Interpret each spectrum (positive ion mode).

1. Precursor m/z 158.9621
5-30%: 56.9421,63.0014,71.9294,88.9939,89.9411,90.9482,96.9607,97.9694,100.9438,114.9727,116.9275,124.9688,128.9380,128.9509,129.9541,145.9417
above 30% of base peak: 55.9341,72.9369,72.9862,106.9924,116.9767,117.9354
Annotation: Reads as inorganic or metal-containing ion. Estimated probability 0.80. RT 27.6 min.

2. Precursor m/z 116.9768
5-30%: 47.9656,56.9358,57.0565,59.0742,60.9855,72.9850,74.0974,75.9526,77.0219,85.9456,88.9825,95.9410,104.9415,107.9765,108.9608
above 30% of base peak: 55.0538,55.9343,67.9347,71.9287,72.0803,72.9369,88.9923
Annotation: Reads as inorganic or metal-containing ion. This scan alone may not settle the call. Estimated probability 0.78. RT 27.6 min.

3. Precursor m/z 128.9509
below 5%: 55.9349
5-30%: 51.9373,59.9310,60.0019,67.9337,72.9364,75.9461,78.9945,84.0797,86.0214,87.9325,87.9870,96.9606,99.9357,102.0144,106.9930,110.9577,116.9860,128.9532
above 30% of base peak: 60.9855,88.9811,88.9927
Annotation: Reads as inorganic or metal-containing ion. Estimated probability 0.80. RT 27.6 min.

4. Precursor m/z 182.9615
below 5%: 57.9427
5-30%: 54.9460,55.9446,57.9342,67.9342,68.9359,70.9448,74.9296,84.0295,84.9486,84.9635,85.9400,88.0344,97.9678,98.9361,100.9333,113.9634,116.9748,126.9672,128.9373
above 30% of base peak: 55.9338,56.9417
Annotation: Reads as inorganic or metal-containing ion. Estimated probability 0.80. RT 27.6 min.

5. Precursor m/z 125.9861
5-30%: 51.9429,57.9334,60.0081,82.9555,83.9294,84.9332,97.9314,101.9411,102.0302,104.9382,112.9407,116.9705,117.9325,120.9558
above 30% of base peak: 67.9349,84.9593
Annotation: Reads as inorganic or metal-containing ion. Estimated probability 0.65. RT 27.6 min.

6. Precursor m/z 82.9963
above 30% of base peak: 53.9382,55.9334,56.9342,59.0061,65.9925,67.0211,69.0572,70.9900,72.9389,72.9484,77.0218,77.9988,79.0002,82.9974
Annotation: Reads as inorganic or metal-containing ion. This scan alone may not settle the call. Estimated probability 0.73. RT 27.6 min.

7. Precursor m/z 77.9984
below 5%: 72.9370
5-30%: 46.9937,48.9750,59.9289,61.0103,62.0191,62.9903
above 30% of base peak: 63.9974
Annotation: Reads as inorganic or metal-containing ion. This scan alone may not settle the call. Estimated probability 0.73. RT 27.6 min.

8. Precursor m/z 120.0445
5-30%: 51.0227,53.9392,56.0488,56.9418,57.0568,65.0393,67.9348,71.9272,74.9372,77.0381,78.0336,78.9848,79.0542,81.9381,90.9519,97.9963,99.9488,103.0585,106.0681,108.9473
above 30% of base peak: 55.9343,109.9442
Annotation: Tentative composition C7H6NO+. Some main peaks are unassigned, so the spectrum may be mixed. RT 27.7 min.

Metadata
Sample origin: Pseudomonas aeruginosa
Acquired on: timsTOF Pro
Preparation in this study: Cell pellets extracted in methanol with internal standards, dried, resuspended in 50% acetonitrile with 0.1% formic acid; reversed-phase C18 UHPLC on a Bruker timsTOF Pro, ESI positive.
Medium: LB medium
Extract: methanol
Strain: isolate MHH16563
Time: grown to OD600 about 2
Method: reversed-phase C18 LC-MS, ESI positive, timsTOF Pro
Material: bacterial cell pellet
Dataset: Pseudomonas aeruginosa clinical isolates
Tags: Pseudomonas aeruginosa
